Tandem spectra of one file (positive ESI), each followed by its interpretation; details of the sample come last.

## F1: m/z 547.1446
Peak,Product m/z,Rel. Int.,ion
1,121.0286,100,C7H5O2+
2,163.0388,38,C9H7O3+
3,285.0394,41,C15H9O6+
4,315.0501,41,C16H11O7+
5,333.0604,58,C16H13O8+
6,345.0602,41,C17H13O8+
7,349.0669,37,
8,363.0711,54,C17H15O9+ (C9H12O4 lost)
9,375.0704,40,C18H15O9+ (C8H12O4 lost)
10,379.0813,75,C21H15O7+ (C5H12O6 lost)
11,393.0811,82,C18H17O10+ (C8H10O3 lost)
12,409.0917,47,C22H17O8+ (C4H10O5 lost)
13,411.0913,62,C18H19O11+ (C8H8O2 lost)
14,427.1031,38,C22H19O9+ (C4H8O4 lost)
15,433.0917,53,C24H17O8+ (C2H10O5 lost)
16,481.1140,43,C25H21O10+ (CH6O3 lost)
17,511.1233,46,C26H23O11+ (2 H2O lost)
18,547.1450,35,precursor
-> Tentatively Schaftoside, O=c1cc(-c2ccc(O)cc2)oc2c(C3OCC(O)C(O)C3O)c(O)c(C3OC(CO)C(O)C(O)C3O)c(O)c12 or a related isomer (C26H28O14, [M+H-H2O]+). Estimated probability 0.62. RT = 3.7 min.
Candidates for C26H28O14 [M+H-H2O]+, with the chance of each: Schaftoside, O=c1cc(-c2ccc(O)cc2)oc2c(C3OCC(O)C(O)C3O)c(O)c(C3OC(CO)C(O)C(O)C3O)c(O)c12 (13%) | Isoschaftoside, O=c1cc(-c2ccc(O)cc2)oc2c(C3OC(CO)C(O)C(O)C3O)c(O)c(C3OCC(O)C(O)C3O)c(O)c12 (7%) | none of these (80%)

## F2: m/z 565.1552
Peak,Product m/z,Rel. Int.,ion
1,121.0285,36,C7H5O2+
2,325.0703,36,C18H13O6+
3,337.0706,23,C19H13O6+
4,349.0692,31,
5,363.0704,22,C17H15O9+
6,379.0802,72,
7,391.0814,53,
8,393.0814,26,C18H17O10+ (C8H12O4 lost)
9,409.0916,100,
10,411.0911,23,
11,427.1031,71,C22H19O9+ (C4H10O5 lost)
12,433.0921,25,C24H17O8+ (C2H12O6 lost)
13,463.1030,20,C25H19O9+ (CH10O5 lost)
14,481.1132,34,C25H21O10+ (CH8O4 lost)
15,493.1125,26,C26H21O10+ (H8O4 lost)
16,499.1247,19,C25H23O11+ (CH6O3 lost)
17,511.1237,50,C26H23O11+ (3 H2O lost)
18,529.1361,22,C26H25O12+ (2 H2O lost)
-> The ion is C26H29O14+. Class: Flavonoids. Estimated probability 1.00. RT = 3.7 min

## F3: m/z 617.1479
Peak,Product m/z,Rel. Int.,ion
1,73.0336,5,
2,113.1492,5,
3,336.8278,10,
4,336.8648,11,
5,431.0730,7,
6,437.0823,7,
7,479.0944,23,C23H20NaO10+ (C4H10O5 lost)
8,497.1069,26,
9,509.1057,23,C24H22NaO11+ (C3H8O4 lost)
10,527.1165,16,C24H24NaO12+ (C3H6O3 lost)
11,547.7618,8,
12,563.1145,12,
13,581.1245,30,
14,599.1367,100,C27H28NaO14+ (H2O lost)
15,617.1483,71,precursor
-> [M+Na]+ of C27H30O15, probably Vicenin 2, O=c1cc(-c2ccc(O)cc2)oc2c(C3OC(CO)C(O)C(O)C3O)c(O)c(C3OC(CO)C(O)C(O)C3O)c(O)c12. Class: Flavonoids. Estimated probability 0.81. RT = 3.8 min.
Candidates for C27H30O15 [M+Na]+, with the chance of each: Vicenin 2, O=c1cc(-c2ccc(O)cc2)oc2c(C3OC(CO)C(O)C(O)C3O)c(O)c(C3OC(CO)C(O)C(O)C3O)c(O)c12 (81%) | O=c1c(-c2ccc(O)cc2)coc2c(C3OC(CO)C(O)C(O)C3O)c(O)c(C3OC(CO)C(O)C(O)C3O)c(O)c12 (4%) | none of these (15%)

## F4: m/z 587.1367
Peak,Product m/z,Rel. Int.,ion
1,131.0493,6,C9H7O+
2,161.0595,6,C10H9O2+
3,163.0752,5,C10H11O2+
4,179.0701,7,C10H11O3+
5,209.0805,7,C11H13O4+
6,210.0837,6,
7,407.0710,5,
8,437.0829,5,
9,449.0839,15,C22H18NaO9+ (C4H10O5 lost)
10,467.0953,12,C22H20NaO10+ (C4H8O4 lost)
11,479.0948,20,C23H20NaO10+ (C3H8O4 lost)
12,497.1036,12,
13,509.1058,12,C24H22NaO11+ (C2H6O3 lost)
14,527.1169,14,C24H24NaO12+ (C2H4O2 lost)
15,533.1044,11,
16,551.1160,29,
17,569.1260,100,C26H26NaO13+ (H2O lost)
18,587.1371,88,precursor
-> [M+Na]+ of C26H28O14; best candidate, uncertain: Schaftoside, O=c1cc(-c2ccc(O)cc2)oc2c(C3OCC(O)C(O)C3O)c(O)c(C3OC(CO)C(O)C(O)C3O)c(O)c12. Class: Flavonoids. Estimated probability 0.61. RT = 3.9 min.
Candidates for C26H28O14 [M+Na]+, with the chance of each: Schaftoside, O=c1cc(-c2ccc(O)cc2)oc2c(C3OCC(O)C(O)C3O)c(O)c(C3OC(CO)C(O)C(O)C3O)c(O)c12 (61%) | Isoschaftoside, O=c1cc(-c2ccc(O)cc2)oc2c(C3OC(CO)C(O)C(O)C3O)c(O)c(C3OCC(O)C(O)C3O)c(O)c12 (11%) | COc1ccc(-c2cc(=O)c3c(O)c(C4OCC(O)C(O)C4O)c(O)c(C4OCC(O)C(O)C4O)c3o2)cc1O (3%) | none of these (25%)

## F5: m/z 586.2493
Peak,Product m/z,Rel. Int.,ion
1,131.0492,45,C9H7O+
2,149.0599,11,C9H9O2+
3,151.0754,14,C9H11O2+
4,161.0595,49,C10H9O2+
5,163.0392,7,C9H7O3+
6,163.0752,67,C10H11O2+
7,167.0702,18,C9H11O3+
8,175.0742,6,
9,177.0543,11,C10H9O3+
10,179.0700,53,C10H11O3+
11,181.0856,15,C10H13O3+
12,187.0750,24,C12H11O2+
13,191.0709,6,C11H11O3+
14,209.0808,100,C11H13O4+
15,217.0859,23,C13H13O3+
16,336.8701,11,
17,338.7967,7,
18,341.1379,24,
-> Tentatively COc1cc(C=CCO)ccc1OC(CO)C(OC1OC(CO)C(O)C(O)C1O)c1cc(OC)c(O)c(OC)c1 or a related isomer (C27H36O13, [M+NH4]+). Estimated probability 0.52. RT = 3.9 min.
Candidates for C27H36O13 [M+NH4]+, with the chance of each: COc1cc(C=CCO)ccc1OC(CO)C(OC1OC(CO)C(O)C(O)C1O)c1cc(OC)c(O)c(OC)c1 (15%) | COc1cc(C=CCO)ccc1OC(CO)C(O)c1cc(OC)c(OC2OC(CO)C(O)C(O)C2O)c(OC)c1 (7%) | Guaiacylglycerol beta-sinapyl ether 7-O-glucoside, COc1cc(C(OC2OC(CO)C(O)C(O)C2O)C(CO)Oc2c(OC)cc(C=CCO)cc2OC)ccc1O (4%) | Citrusin B, COc1cc(C(O)C(CO)Oc2c(OC)cc(C=CCO)cc2OC)ccc1OC1OC(CO)C(O)C(O)C1O (3%) | none of these (71%)

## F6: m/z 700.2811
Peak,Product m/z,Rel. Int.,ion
1,85.0289,6,C4H5O2+
2,114.1159,5,
3,137.0597,64,C8H9O2+
4,144.0339,6,
5,161.0594,13,C10H9O2+
6,175.0753,17,C11H11O2+
7,187.0751,6,C12H11O2+
8,219.9973,5,
9,247.0350,5,
10,251.1061,9,C17H15O2+
11,279.1018,27,C18H15O3+
12,283.8051,5,
13,291.1011,11,C19H15O3+
14,311.1271,100,C19H19O4+
15,323.1268,32,
16,341.1388,10,C20H21O5+
17,392.0235,6,
18,503.1889,6,
-> Tentatively COc1cc(C2Oc3c(OC)cc(C=CCOC4OC(CO)C(O)C(O)C4O)cc3C2CO)ccc1OC1OC(CO)C(O)C(O)C1O or a related isomer (C32H42O16, [M+NH4]+). Class: 2-arylbenzofuran flavonoids. Estimated probability 0.53. RT = 3.9 min

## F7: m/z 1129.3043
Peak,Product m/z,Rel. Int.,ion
1,379.0813,36,C21H15O7+
2,397.0921,47,C21H17O8+
3,409.0890,33,
4,415.1016,18,C21H19O9+
5,427.1032,36,C22H19O9+
6,433.0949,20,
7,439.1030,15,C23H19O9+
8,445.1107,38,
9,451.1011,35,
10,457.1139,34,C23H21O10+
11,469.1130,54,C24H21O10+
12,481.1132,34,C25H21O10+
13,493.1129,47,C26H21O10+
14,499.1227,46,C25H23O11+
15,511.1233,51,C26H23O11+
16,529.1334,57,
17,547.1452,100,
18,565.1538,38,
-> The ion is C52H57O28+. Class: Flavonoids. Estimated probability 1.00. RT = 4.0 min

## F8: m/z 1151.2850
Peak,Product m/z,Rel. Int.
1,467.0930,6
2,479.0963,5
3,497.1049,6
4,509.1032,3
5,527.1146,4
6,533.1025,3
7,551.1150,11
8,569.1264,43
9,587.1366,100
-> The ion is C52H56NaO28+. Some main peaks are unassigned, so the spectrum may be mixed. RT = 4.0 min

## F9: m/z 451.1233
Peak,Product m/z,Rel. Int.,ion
1,121.0285,100,C7H5O2+
2,163.0389,48,C9H7O3+
3,177.0182,13,C9H5O4+
4,193.0491,11,C10H9O4+
5,195.0286,26,C9H7O5+
6,205.0494,19,C11H9O4+
7,219.0287,35,C11H7O5+
8,235.0594,9,C12H11O5+
9,249.0388,18,C12H9O6+
10,261.0396,19,C13H9O6+ (C8H14O5 lost)
11,279.0503,15,C13H11O7+ (C8H12O4 lost)
12,283.0593,16,
13,295.0588,11,
14,297.0600,31,C13H13O8+ (C8H10O3 lost)
15,313.0707,30,C17H13O6+ (C4H10O5 lost)
16,367.0810,13,C20H15O7+ (CH8O4 lost)
17,397.0919,8,C21H17O8+ (3 H2O lost)
18,415.1019,12,C21H19O9+ (2 H2O lost)
-> [M+H]+ of C21H22O11; best candidate, uncertain: 6C-glucosyl-2-hydroxynaringenin, O=C(CC(=O)c1c(O)cc(O)c(C2OC(CO)C(O)C(O)C2O)c1O)c1ccc(O)cc1. Estimated probability 0.56. RT = 4.1 min.
Candidates for C21H22O11 [M+H]+, with the chance of each: 6C-glucosyl-2-hydroxynaringenin, O=C(CC(=O)c1c(O)cc(O)c(C2OC(CO)C(O)C(O)C2O)c1O)c1ccc(O)cc1 (56%) | O=C1CC(O)(c2ccc(O)cc2)Oc2c1c(O)cc(O)c2C1OC(CO)C(O)C(O)C1O (5%) | none of these (39%)

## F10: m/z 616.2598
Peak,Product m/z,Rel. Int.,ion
1,93.0340,3,
2,125.0602,2,
3,149.0597,12,C9H9O2+
4,153.0909,7,C9H13O2+
5,161.0596,16,C10H9O2+
6,177.0546,16,C10H9O3+
7,181.0858,15,C10H13O3+
8,191.0701,16,C11H11O3+
9,193.0860,16,C11H13O3+
10,209.0808,100,C11H13O4+
-> Tentatively COc1cc(C=CCO)cc(OC)c1OC(CO)C(O)c1cc(OC)c(OC2OC(CO)C(O)C(O)C2O)c(OC)c1 or a related isomer (C28H38O14, [M+NH4]+). Class: Lignan glycosides. Estimated probability 0.52. RT = 4.2 min.
Candidates for C28H38O14 [M+NH4]+, with the chance of each: COc1cc(C=CCO)cc(OC)c1OC(CO)C(O)c1cc(OC)c(OC2OC(CO)C(O)C(O)C2O)c(OC)c1 (11%) | COc1cc(C(O)C(COC2OC(CO)C(O)C(O)C2O)Oc2c(OC)cc(C=CCO)cc2OC)cc(OC)c1O (9%) | COc1cc(C(O)C(CO)Oc2c(OC)cc(C=CCOC3OC(CO)C(O)C(O)C3O)cc2OC)cc(OC)c1O (4%) | COc1cc(C(O)C(COC2C(O)OC(CO)C(O)C2O)Oc2c(OC)cc(C=CCO)cc2OC)cc(OC)c1O (3%) | none of these (73%)

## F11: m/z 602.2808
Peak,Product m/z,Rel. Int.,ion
1,151.0757,7,C9H11O2+
2,161.0597,5,C10H9O2+
3,163.0759,21,C10H11O2+
4,167.0702,100,C9H11O3+
5,177.0917,5,C11H13O2+
6,179.0707,9,C10H11O3+
7,187.0762,4,C12H11O2+
8,193.0859,36,C11H13O3+
9,219.1033,4,
10,233.1174,6,C14H17O3+
11,237.1121,6,C13H17O4+
12,323.1269,4,
13,336.8484,4,
14,336.8844,5,
15,355.1542,21,
16,387.1801,24,
17,405.1903,38,C22H29O7+ (C6H15NO6 lost)
18,584.1526,6,
-> Tentatively COc1cc(CC(CO)C(COC2OC(CO)C(O)C(O)C2O)Cc2cc(OC)c(O)c(OC)c2)cc(OC)c1O or a related isomer (C28H40O13, [M+NH4]+). Class: Lignan glycosides. Estimated probability 0.51. RT = 4.2 min.
Candidates for C28H40O13 [M+NH4]+, with the chance of each: COc1cc(CC(CO)C(COC2OC(CO)C(O)C(O)C2O)Cc2cc(OC)c(O)c(OC)c2)cc(OC)c1O (23%) | COCC(Cc1cc(OC)c(O)c(OC)c1)C(COC1OC(CO)C(O)C(O)C1O)Cc1cc(O)c(O)c(OC)c1 (4%) | COc1cc(CC(CO)C(CO)Cc2cc(OC)c(OC3OC(CO)C(O)C(O)C3O)c(OC)c2)cc(OC)c1O (3%) | none of these (70%)

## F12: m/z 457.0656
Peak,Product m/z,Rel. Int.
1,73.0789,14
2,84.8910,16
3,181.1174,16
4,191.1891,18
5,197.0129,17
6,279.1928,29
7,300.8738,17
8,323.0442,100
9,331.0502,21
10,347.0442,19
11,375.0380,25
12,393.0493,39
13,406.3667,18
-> Likely metal adduct ion. This scan alone may not settle the call. Estimated probability 0.73. RT = 4.3 min

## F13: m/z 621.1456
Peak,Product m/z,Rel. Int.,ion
1,295.0601,50,C17H11O5+
2,307.0596,34,C18H11O5+
3,325.0704,35,C18H13O6+
4,349.0711,39,C20H13O6+
5,361.0706,12,C21H13O6+
6,391.0813,45,C22H15O7+
7,409.0905,10,
8,459.0918,11,C22H19O11+ (C6H10O5 lost)
9,471.0921,100,C23H19O11+ (C5H10O5 lost)
10,483.0916,41,C24H19O11+ (C4H10O5 lost)
11,501.1006,42,
12,525.1031,70,C26H21O12+ (C2H8O4 lost)
13,537.1010,11,
14,549.1055,14,
15,555.1124,21,C27H23O13+ (CH6O3 lost)
16,567.1119,34,
17,585.1246,41,C28H25O14+ (2 H2O lost)
18,603.1356,22,C28H27O15+ (H2O lost)
-> Ion formula probably C28H29O16+. Estimated probability 0.75. RT = 4.3 min

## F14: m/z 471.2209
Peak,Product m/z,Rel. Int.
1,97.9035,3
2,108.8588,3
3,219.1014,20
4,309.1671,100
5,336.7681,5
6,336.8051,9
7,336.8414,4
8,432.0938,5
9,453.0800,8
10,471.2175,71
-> Neutral losses: C6H10O5 to 309.1671. Formula candidates: C21H36NaO10+, score 0.11. RT = 4.3 min

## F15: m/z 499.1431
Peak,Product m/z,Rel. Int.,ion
1,58.0393,3,
2,65.9989,4,
3,172.8262,4,
4,210.0950,4,
5,212.1227,4,
6,317.0840,39,C11H18NaO9+ (C9H10O4 lost)
7,340.9361,4,
8,367.0994,11,C15H20NaO9+ (C5H8O4 lost)
9,497.2920,5,
10,499.1409,100,precursor
-> Ion formula probably C20H28NaO13+. Estimated probability 0.65. RT = 4.4 min

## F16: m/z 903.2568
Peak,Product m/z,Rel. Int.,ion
1,68.9955,7,
2,100.9425,8,
3,121.0567,6,
4,125.8328,6,
5,140.1427,7,
6,145.0279,6,C9H5O2+
7,177.0547,100,C10H9O3+
8,224.9986,7,
9,325.0721,8,
10,379.0801,16,
11,383.1475,16,
12,391.0822,21,C22H15O7+
13,405.3992,9,
14,409.0921,34,C22H17O8+
15,427.1006,47,
16,511.1165,12,
17,547.1449,16,C26H27O13+
18,867.3529,8,
-> Ion formula probably C42H47O22+. Estimated probability 0.65. RT = 4.4 min

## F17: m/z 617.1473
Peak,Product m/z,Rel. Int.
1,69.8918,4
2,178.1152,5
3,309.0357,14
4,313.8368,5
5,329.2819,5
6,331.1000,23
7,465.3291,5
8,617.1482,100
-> Tentatively Kaempferol-7-O-neohesperidoside, CC1OC(OC2C(Oc3cc(O)c4c(=O)c(O)c(-c5ccc(O)cc5)oc4c3)OC(CO)C(O)C2O)C(O)C(O)C1O or a related isomer (C27H30O15, [M+Na]+). RT = 4.5 min

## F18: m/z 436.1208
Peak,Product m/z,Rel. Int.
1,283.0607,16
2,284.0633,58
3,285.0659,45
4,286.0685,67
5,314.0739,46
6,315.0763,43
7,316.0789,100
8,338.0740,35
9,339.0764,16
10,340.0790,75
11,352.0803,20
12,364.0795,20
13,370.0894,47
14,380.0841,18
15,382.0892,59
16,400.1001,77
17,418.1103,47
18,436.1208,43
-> Reads as iron adduct ion (FeC17H32O7S+). Estimated probability 0.73. RT = 4.5 min

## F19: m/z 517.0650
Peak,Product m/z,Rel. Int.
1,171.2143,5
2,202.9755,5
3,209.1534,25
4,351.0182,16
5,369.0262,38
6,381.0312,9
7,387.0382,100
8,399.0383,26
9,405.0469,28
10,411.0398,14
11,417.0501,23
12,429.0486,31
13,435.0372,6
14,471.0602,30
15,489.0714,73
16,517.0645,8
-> Neutral losses: CO to 489.0714, CH2O2 to 471.0602. RT = 4.5 min

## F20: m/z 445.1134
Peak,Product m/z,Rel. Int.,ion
1,121.0288,4,
2,295.0260,5,
3,295.0599,100,C17H11O5+ (C5H10O5 lost)
4,313.0727,4,
5,321.0758,10,C19H13O5+ (C3H8O5 lost)
6,325.0707,29,C18H13O6+ (C4H8O4 lost)
7,325.1064,4,
8,335.0922,11,C20H15O5+ (C2H6O5 lost)
9,336.8469,3,
10,336.8810,6,
11,349.0699,47,C20H13O6+ (C2H8O4 lost)
12,361.0718,13,C21H13O6+ (CH8O4 lost)
13,363.0839,5,
14,373.0723,10,
15,379.0809,13,C21H15O7+ (CH6O3 lost)
16,391.0806,22,C22H15O7+ (3 H2O lost)
17,409.0916,17,C22H17O8+ (2 H2O lost)
18,427.0988,4,
-> C22H21O10+; most likely C22H20O10 as [M+H]+. No structure assigned. Estimated probability 0.75. RT = 4.6 min

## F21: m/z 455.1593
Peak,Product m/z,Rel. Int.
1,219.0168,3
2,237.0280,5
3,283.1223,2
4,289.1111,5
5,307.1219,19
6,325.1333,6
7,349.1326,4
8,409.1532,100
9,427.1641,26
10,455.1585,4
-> Neutral losses: CO to 427.1641, CH2O2 to 409.1532. Formula candidates: C19H27N4O7S+, score 0.51. If right, neutral C19H26N4O7S, [M+H]+. Assuming C19H27N4O7S+: main product ions: 427.1641 C18H27N4O6S+, 409.1532 C18H25N4O5S+, 325.1333 C14H21N4O3S+. RT = 4.7 min

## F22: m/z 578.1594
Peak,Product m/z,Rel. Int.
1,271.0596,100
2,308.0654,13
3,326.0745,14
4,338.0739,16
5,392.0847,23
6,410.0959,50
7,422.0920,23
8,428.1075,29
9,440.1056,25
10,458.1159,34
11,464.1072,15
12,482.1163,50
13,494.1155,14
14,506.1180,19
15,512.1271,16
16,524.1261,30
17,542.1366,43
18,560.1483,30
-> The ion is C27H29O14+. What was isolated is the M+1 isotope of that ion. RT = 4.7 min

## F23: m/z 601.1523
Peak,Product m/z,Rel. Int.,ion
1,51.9364,1,
2,120.9856,1,
3,125.8782,1,
4,185.0420,2,C6H10NaO5+
5,199.1279,1,
6,282.2950,1,
7,293.0419,13,C15H10NaO5+
8,314.3876,1,
9,317.3623,1,
10,331.0998,30,C12H20NaO9+
11,331.1386,2,C15H23O8+
12,344.1980,1,
13,395.4346,1,
14,437.0819,2,
15,455.0928,4,
16,461.8520,1,
17,548.6367,1,
18,601.1523,100,precursor
-> The ion is C27H30NaO14+. This scan alone may not settle the call. Estimated probability 0.98. RT = 4.7 min.
Candidates for C27H30O14 [M+Na]+, with the chance of each: Rhoifolin, CC1OC(OC2C(Oc3cc(O)c4c(=O)cc(-c5ccc(O)cc5)oc4c3)OC(CO)C(O)C2O)C(O)C(O)C1O (13%) | CC1OC(OCC2OC(Oc3cc(O)c4c(=O)c(O)c(-c5ccccc5)oc4c3)C(O)C(O)C2O)C(O)C(O)C1O (7%) | CC1OC(OCC2OC(Oc3c(-c4ccccc4)oc4cc(O)cc(O)c4c3=O)C(O)C(O)C2O)C(O)C(O)C1O (6%) | CC1OC(OCC2OC(Oc3ccc(-c4coc5cc(O)cc(O)c5c4=O)cc3)C(O)C(O)C2O)C(O)C(O)C1O (4%) | none of these (70%)

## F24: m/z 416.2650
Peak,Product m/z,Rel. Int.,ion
1,82.8717,4,
2,107.0859,4,C8H11+
3,115.8564,4,
4,133.1012,63,C10H13+
5,137.0960,18,C9H13O+
6,149.1325,6,C11H17+
7,173.1323,6,C13H17+
8,191.1428,100,C13H19O+
9,209.1532,35,C13H21O2+
10,336.8084,7,
11,336.8445,7,
12,336.8967,4,
13,336.9721,4,
14,402.7688,3,
-> C21H38NO7+; most likely C21H34O7 as [M+NH4]+. No structure assigned. Estimated probability 0.73. RT = 4.8 min

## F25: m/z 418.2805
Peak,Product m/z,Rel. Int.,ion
1,95.0863,3,
2,109.1015,16,C8H13+
3,119.0857,10,C9H11+
4,133.1017,3,
5,135.1169,26,C10H15+
6,137.0961,4,
7,175.1480,15,C13H19+
8,193.1587,28,C13H21O+
9,211.1692,100,C13H23O2+
-> C21H40NO7+; most likely C21H36O7 as [M+NH4]+. No structure assigned. Estimated probability 0.88. RT = 4.8 min

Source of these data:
Source: Jatropha podagrica
Instrument: Orbitrap Fusion
Material: leaf
Setting: botanical garden, adult live plants
Study: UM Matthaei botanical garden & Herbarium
Tags: Plant peptides
Repository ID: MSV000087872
